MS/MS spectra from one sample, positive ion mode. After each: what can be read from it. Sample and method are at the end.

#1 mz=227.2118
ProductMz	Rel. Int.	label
72.0810	100	C4H10N+ (C9H17NO lost)
84.0809	67	C5H10N+ (C8H17NO lost)
97.0282	4
99.0805	5	C6H11O+ (C7H16N2 lost)
156.1384	98	C9H18NO+ (C4H9N lost)
203.9379	4
227.2119	31	C13H27N2O+ (precursor)
Annotation: Likely formula C13H26N2O ([M+H]+, ion C13H27N2O+). RT 1.7 min.

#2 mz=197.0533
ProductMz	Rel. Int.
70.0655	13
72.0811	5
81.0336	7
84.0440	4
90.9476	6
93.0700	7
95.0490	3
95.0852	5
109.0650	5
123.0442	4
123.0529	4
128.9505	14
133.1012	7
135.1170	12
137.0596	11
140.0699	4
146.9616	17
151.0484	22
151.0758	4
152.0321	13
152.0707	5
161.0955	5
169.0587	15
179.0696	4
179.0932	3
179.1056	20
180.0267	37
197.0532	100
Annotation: Likely formula C6H10N2O4 ([M+Na]+, ion C6H10N2NaO4+). RT 2.3 min.

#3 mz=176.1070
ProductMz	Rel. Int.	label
95.0490	5	C6H7O+ (C5H7N lost)
97.0283	5
98.0602	6	C5H8NO+ (C6H6 lost)
105.0335	100	C7H5O+ (C4H9N lost)
122.0602	5	C7H8NO+ (C4H6 lost)
128.9507	5
130.0649	9	C9H8N+ (C2H6O lost)
134.0601	4	C8H8NO+ (C3H6 lost)
140.0703	11
148.0755	6	C9H10NO+ (C2H4 lost)
153.9369	4
158.0814	5
176.1069	42	C11H14NO+ (precursor)
Annotation: Ion formula probably C11H14NO+. RT 6.0 min.

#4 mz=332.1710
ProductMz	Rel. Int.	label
70.0654	54	C4H8N+
72.0810	19	C4H10N+
84.0444	18	C4H6NO+
84.0809	65	C5H10N+
86.0965	66	C5H12N+
100.0754	20	C5H10NO+
102.0549	15	C4H8NO2+
112.0870	10	C5H10N3+
112.1118	12	C7H14N+
113.1154	11
114.1026	13	C5H12N3+
116.0708	9	C5H10NO2+
128.0707	61	C6H10NO2+
129.1023	5	C6H13N2O+
130.0652	22	C9H8N+
130.0976	17	C5H12N3O+
132.1021	20	C6H14NO2+
155.0820	16	C7H11N2O2+ (C9H11N3O lost)
157.0758	10	C10H9N2+ (C6H13N3O3 lost)
158.0929	18	C6H12N3O2+ (C10H10N2O lost)
173.0921	16	C7H13N2O3+ (C9H9N3 lost)
188.1065	5	C12H14NO+ (C4H8N4O2 lost)
201.0871	13
227.1187	12	C14H15N2O+ (C2H7N3O2 lost)
273.1244	9	C15H17N2O3+ (CH5N3 lost)
298.1191	5
315.1334	41
332.1717	100	C16H22N5O3+ (precursor)
Annotation: Ion formula probably C16H22N5O3+. RT 7.4 min.

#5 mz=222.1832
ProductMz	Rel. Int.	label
70.0655	7	C4H8N+ (C10H16O lost)
72.0810	13	C4H10N+ (C10H14O lost)
81.0336	10	C5H5O+ (C9H19N lost)
84.0809	52	C5H10N+ (C9H14O lost)
91.0542	74	C7H7+ (C7H17NO lost)
98.0964	42	C6H12N+ (C8H12O lost)
107.0493	10	C7H7O+ (C7H17N lost)
112.1121	40	C7H14N+ (C7H10O lost)
118.0413	15
119.0492	100	C8H7O+ (C6H17N lost)
127.1116	8	C8H15O+ (C6H9N lost)
128.0706	6
129.1385	12
133.0651	12
134.1251	28
135.0440	51
136.0757	16	C8H10NO+ (C6H14 lost)
145.0648	10
146.0811	26
148.1408	62
160.0759	7
163.0391	33
163.0756	29
178.0879	9
178.1227	74	C11H16NO+ (C3H8 lost)
184.1696	41	C11H22NO+ (C3H2 lost)
198.1857	6
222.1852	6	C14H24NO+ (precursor)
Annotation: Ion formula probably C14H24NO+. RT 7.5 min.

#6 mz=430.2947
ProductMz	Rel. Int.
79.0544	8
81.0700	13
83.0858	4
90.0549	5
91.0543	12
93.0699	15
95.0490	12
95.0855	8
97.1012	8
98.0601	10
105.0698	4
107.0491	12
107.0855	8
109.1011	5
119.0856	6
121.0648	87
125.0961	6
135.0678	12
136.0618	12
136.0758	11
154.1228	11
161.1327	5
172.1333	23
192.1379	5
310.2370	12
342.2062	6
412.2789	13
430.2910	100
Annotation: Ranked ion formulas (unconfirmed): C26H40NO4+ (score 0.78, explains 90%). If C26H40NO4+: assigned ions: 342.2062 C21H28NO3+, 310.2370 C18H32NO3+, 192.1379 C12H18NO+, 172.1333 C9H18NO2+, 161.1327 C12H17+, 154.1228 C9H16NO+, 136.0758 C8H10NO+, 125.0961 C8H13O+, 121.0648 C8H9O+, 119.0856 C9H11+, 109.1011 C8H13+, 107.0855 C8H11+, 107.0491 C7H7O+, 105.0698 C8H9+, 98.0601 C5H8NO+, 97.1012 C7H13+, 95.0855 C7H11+, 95.0490 C6H7O+, 93.0699 C7H9+, 91.0543 C7H7+, 90.0549 C3H8NO2+, 83.0858 C6H11+, 81.0700 C6H9+, 79.0544 C6H7+. RT 9.2 min.

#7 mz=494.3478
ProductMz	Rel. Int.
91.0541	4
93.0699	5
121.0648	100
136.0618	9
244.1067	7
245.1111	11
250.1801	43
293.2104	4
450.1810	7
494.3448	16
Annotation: Low-mass fragments fit 136.0618 C5H6N5+, 121.0648 C8H9O+, 93.0699 C7H9+. RT 9.2 min.

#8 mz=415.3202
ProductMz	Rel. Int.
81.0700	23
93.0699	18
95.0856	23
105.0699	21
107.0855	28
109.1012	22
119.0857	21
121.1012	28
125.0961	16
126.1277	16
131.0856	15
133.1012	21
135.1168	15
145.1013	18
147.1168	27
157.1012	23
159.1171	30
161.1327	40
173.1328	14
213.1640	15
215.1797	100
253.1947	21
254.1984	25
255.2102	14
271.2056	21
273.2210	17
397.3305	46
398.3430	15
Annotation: Low-mass fragments fit 173.1328 C13H17+, 161.1327 C12H17+, 159.1171 C12H15+, 157.1012 C12H13+, 147.1168 C11H15+, 145.1013 C11H13+, 135.1168 C10H15+, 133.1012 C10H13+, 131.0856 C10H11+, 126.1277 C8H16N+, 125.0961 C8H13O+, 121.1012 C9H13+, 119.0857 C9H11+, 109.1012 C8H13+, 107.0855 C8H11+, 105.0699 C8H9+, 95.0856 C7H11+, 93.0699 C7H9+, 81.0700 C6H9+. RT 9.3 min.

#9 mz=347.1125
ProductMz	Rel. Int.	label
79.0544	4	C6H7+
81.0700	4	C6H9+
91.0542	58	C7H7+
92.0575	5
107.0491	17	C7H7O+
109.1011	9	C8H13+
117.0698	8	C9H9+
118.0862	10
119.0855	100	C9H11+
120.0889	13
135.0439	9	C8H7O2+
145.0496	6	C6H9O4+
147.0804	45	C10H11O+
165.0910	6	C10H13O2+ (C8H6O5 lost)
173.1172	13
183.1743	5
226.2163	9
243.1015	6	C15H15O3+ (C3H4O4 lost)
254.2476	10
Annotation: Ion formula probably C18H19O7+. RT 9.7 min.

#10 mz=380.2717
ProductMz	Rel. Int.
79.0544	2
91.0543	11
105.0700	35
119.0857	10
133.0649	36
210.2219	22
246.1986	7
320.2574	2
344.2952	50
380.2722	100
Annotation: Losses from the precursor: HCl to 344.2952. Low-mass fragments fit 119.0857 C9H11+, 105.0700 C8H9+, 91.0543 C7H7+. RT 9.8 min.

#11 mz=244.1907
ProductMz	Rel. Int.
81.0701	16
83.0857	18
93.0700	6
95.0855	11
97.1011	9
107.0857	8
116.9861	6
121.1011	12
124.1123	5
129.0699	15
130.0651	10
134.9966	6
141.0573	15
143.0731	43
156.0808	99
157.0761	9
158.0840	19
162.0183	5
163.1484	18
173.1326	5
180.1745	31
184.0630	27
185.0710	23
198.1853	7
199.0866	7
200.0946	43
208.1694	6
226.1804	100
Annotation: Likely formula C13H25NO3 ([M+H]+, ion C13H26NO3+). RT 10.0 min.

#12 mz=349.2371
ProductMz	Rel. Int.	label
79.0544	100	C6H7+
81.0700	82	C6H9+
83.0857	24	C6H11+
91.0542	79	C7H7+
93.0699	78	C7H9+
95.0491	23	C6H7O+
95.0855	65	C7H11+
97.1011	24	C7H13+
105.0699	76	C8H9+
107.0491	85	C7H7O+
107.0855	88	C8H11+
109.1013	48	C8H13+
111.0805	40	C7H11O+
117.0699	27	C9H9+
119.0855	69	C9H11+
121.1012	40	C9H13+
123.0803	24	C8H11O+
131.0855	45	C10H11+
133.1012	51	C10H13+
135.0804	29	C9H11O+
145.1012	49	C11H13+
147.1168	32	C11H15+
149.0962	66	C10H13O+
159.1170	35	C12H15+ (C9H18O4 lost)
163.1120	23	C11H15O+ (C10H18O3 lost)
257.1896	46	C18H25O+ (C3H8O3 lost)
275.2000	87	C18H27O2+ (C3H6O2 lost)
349.2379	75	C21H33O4+ (precursor)
Annotation: A weak lead: MG 18:4;O, C21H34O5, [M+H-H2O]+. RT 10.5 min.

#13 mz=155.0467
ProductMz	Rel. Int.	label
71.0494	24	C4H7O+ (H5O3P lost)
72.9374	17
81.0700	9
90.9477	11
98.9841	100	H4O4P+ (C4H8 lost)
108.9582	4
109.1012	5
113.9636	20
127.0154	5	C2H8O4P+ (C2H4 lost)
131.9742	14
Annotation: Likely Diethyl hydrogen phosphate, CCOP(=O)(O)OCC (C4H11O4P, [M+H]+). Likely class: Organic phosphoric acids and derivatives. RT 10.8 min.
Structure candidates for C4H11O4P [M+H]+, most likely first: Diethyl hydrogen phosphate, CCOP(=O)(O)OCC (88%); something else (12%)

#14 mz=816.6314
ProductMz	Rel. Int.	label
70.0654	10	C4H8N+
71.0858	6	C5H11+
79.0543	4	C6H7+
81.0700	11	C6H9+
83.0856	5	C6H11+
85.1013	5	C6H13+
93.0701	4	C7H9+
95.0855	13	C7H11+
97.1012	3	C7H13+
105.0699	9	C8H9+
107.0855	5	C8H11+
109.1012	8	C8H13+
114.0913	8	C6H12NO+
119.0855	6	C9H11+
123.1169	3	C9H15+
124.1121	6	C8H14N+
126.1277	9	C8H16N+
131.0854	3	C10H11+
133.1012	4	C10H13+
145.1010	7	C11H13+
147.1168	12	C11H15+
159.1168	7	C12H15+
161.1326	25	C12H17+
173.1324	4	C13H17+
239.2368	4	C16H31O+
255.2105	11	C19H27+
798.6258	9	C49H84NO7+ (H2O lost)
816.6351	100	C49H86NO8+ (precursor)
Annotation: Ion formula probably C49H86NO8+. RT 10.8 min.

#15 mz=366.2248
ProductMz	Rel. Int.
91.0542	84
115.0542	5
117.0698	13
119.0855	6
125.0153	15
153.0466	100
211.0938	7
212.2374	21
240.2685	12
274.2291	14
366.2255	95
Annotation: Low-mass fragments fit 119.0855 C9H11+, 117.0698 C9H9+, 91.0542 C7H7+. RT 10.9 min.

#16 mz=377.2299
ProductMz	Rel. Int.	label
79.0543	3	C6H7+
81.0701	14	C6H9+
83.0857	14	C6H11+
91.0542	12	C7H7+
93.0698	3	C7H9+
95.0855	4	C7H11+
105.0698	3	C8H9+
107.0857	4	C8H11+
109.1013	6	C8H13+
123.1167	2	C9H15+
125.1326	5	C9H17+
135.0804	3	C9H11O+
155.0103	3
157.1012	6	C12H13+
183.0422	4
183.1168	6	C14H15+ (C6H19NaO5 lost)
195.1171	2	C15H15+ (C5H19NaO5 lost)
197.1328	3	C15H17+ (C5H17NaO5 lost)
211.1487	3
223.1306	5	C11H20NaO3+ (C9H14O2 lost)
237.1642	3	C18H21+ (C2H13NaO5 lost)
251.1794	10	C19H23+ (CH11NaO5 lost)
252.1869	6	C19H24+•
253.1948	6	C19H25+ (CH9NaO5 lost)
268.2996	3
284.2942	3
293.2258	6
377.2307	100	C20H34NaO5+ (precursor)
Annotation: Likely formula C20H34O5 ([M+Na]+, ion C20H34NaO5+). A better scan would help confirm this. RT 11.0 min.

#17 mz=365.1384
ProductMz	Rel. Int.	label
85.0648	5	C5H9O+
91.0542	5	C7H7+
119.0491	5	C8H7O+
133.0283	16	C8H5O2+
147.0440	99	C9H7O2+
161.0233	10	C9H5O3+
235.0753	5	C16H11O2+ (C6H10O3 lost)
263.0703	5	C17H11O3+ (C5H10O2 lost)
263.2000	7
281.0800	5	C17H13O4+ (C5H8O lost)
309.0749	100	C18H13O5+ (C4H8 lost)
347.2582	10
365.1378	13	C22H21O5+ (precursor)
Annotation: Tentatively CC(C)=CCc1cc(C=C2OC(=O)C(c3ccc(O)cc3)=C2O)ccc1O or a related isomer (C22H20O5, [M+H]+). RT 11.6 min.
Structure candidates for C22H20O5 [M+H]+, most likely first: CC(C)=CCc1cc(C=C2OC(=O)C(c3ccc(O)cc3)=C2O)ccc1O (14%); CC(C)=CCc1ccc(C2=C(O)C(=Cc3ccc(O)cc3)OC2=O)cc1O (6%); something else (80%)

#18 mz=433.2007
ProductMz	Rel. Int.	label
147.0440	52	C9H7O2+
201.0909	4	C13H13O2+
237.0910	6	C16H13O2+ (C11H16O3 lost)
265.0854	7	C17H13O3+ (C10H16O2 lost)
293.0807	5	C18H13O4+ (C9H16O lost)
309.0750	28	C18H13O5+ (C9H16 lost)
321.0756	27	C19H13O5+ (C8H16 lost)
365.1383	15	C22H21O5+ (C5H8 lost)
377.1385	100	C23H21O5+ (C4H8 lost)
433.2007	56	C27H29O5+ (precursor)
Annotation: Tentatively aspulvinone H, CC(C)=CCc1cc(C=C2OC(=O)C(c3ccc(O)c(CC=C(C)C)c3)=C2O)ccc1O or a related isomer (C27H28O5, [M+H]+). RT 11.7 min.
Structure candidates for C27H28O5 [M+H]+, most likely first: aspulvinone H, CC(C)=CCc1cc(C=C2OC(=O)C(c3ccc(O)c(CC=C(C)C)c3)=C2O)ccc1O (24%); something else (76%)

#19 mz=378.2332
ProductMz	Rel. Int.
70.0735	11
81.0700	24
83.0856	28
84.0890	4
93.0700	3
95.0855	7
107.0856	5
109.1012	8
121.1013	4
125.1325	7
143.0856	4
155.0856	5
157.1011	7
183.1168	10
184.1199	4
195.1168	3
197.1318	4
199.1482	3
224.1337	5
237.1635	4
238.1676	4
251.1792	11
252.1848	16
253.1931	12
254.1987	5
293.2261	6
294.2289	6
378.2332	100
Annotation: Low-mass fragments fit 157.1011 C12H13+, 155.0856 C12H11+, 143.0856 C11H11+, 125.1325 C9H17+, 121.1013 C9H13+, 109.1012 C8H13+, 107.0856 C8H11+, 95.0855 C7H11+, 93.0700 C7H9+, 83.0856 C6H11+, 81.0700 C6H9+. RT 11.9 min.

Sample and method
Species: Solanum lycopersicum
Acquired on: Q Exactive
Study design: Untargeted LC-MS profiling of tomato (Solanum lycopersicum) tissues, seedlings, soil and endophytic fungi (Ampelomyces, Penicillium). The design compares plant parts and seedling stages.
Extract: methanol-water (1:1)
Material: Seedling
Time: 48h
Method: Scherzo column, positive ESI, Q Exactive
Project: Tomato Endophyte Positive Mode
MassIVE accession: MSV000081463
